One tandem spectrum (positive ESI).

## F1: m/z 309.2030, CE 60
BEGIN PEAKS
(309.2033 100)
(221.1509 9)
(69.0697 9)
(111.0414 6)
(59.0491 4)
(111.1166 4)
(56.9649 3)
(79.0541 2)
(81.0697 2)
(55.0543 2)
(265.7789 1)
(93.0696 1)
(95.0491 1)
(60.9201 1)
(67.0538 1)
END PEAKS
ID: Likely 2,2,4-Trimethyl-1,3-pentadienol diisobutyrate, CC(C)C(=O)OCC(C)(C)C(OC(=O)C(C)C)C(C)C (C16H30O4, [M+Na]+). Elutes at 587 s.
Fragment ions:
- 55.0543: C4H7+
- 59.0491: C3H7O+
- 67.0538: C5H7+
- 69.0697: C5H9+
- 79.0541: C6H7+
- 81.0697: C6H9+
- 93.0696: C7H9+
- 95.0491: C6H7O+
- 111.0414: C4H8NaO2+
- 111.1166: C8H15+
- 221.1509: C12H22NaO2+
- 309.2033: C16H30NaO4+ (precursor)
Chance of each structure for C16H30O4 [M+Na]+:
- 71% 2,2,4-Trimethyl-1,3-pentadienol diisobutyrate, CC(C)C(=O)OCC(C)(C)C(OC(=O)C(C)C)C(C)C
- 5% 2,4,4-trimethylpentane-1,3-diyl bis(2-methylpropanoate), CC(C)C(=O)OCC(C)C(OC(=O)C(C)C)C(C)(C)C
- 4% (3-butanoyloxy-2,2,4-trimethylpentyl) butanoate, CCCC(=O)OCC(C)(C)C(OC(=O)CCC)C(C)C
- 20% none of these

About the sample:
Mass spectrometer: Thermo Q Exactive Orbitrap
Run type: pooled QC
Method: positive mode
Sample metadata: chromatography: Reversed phase; ACQUITY UPLC BEH C18 (100 x 2.1mm,1.7um); material: Plant
Dataset: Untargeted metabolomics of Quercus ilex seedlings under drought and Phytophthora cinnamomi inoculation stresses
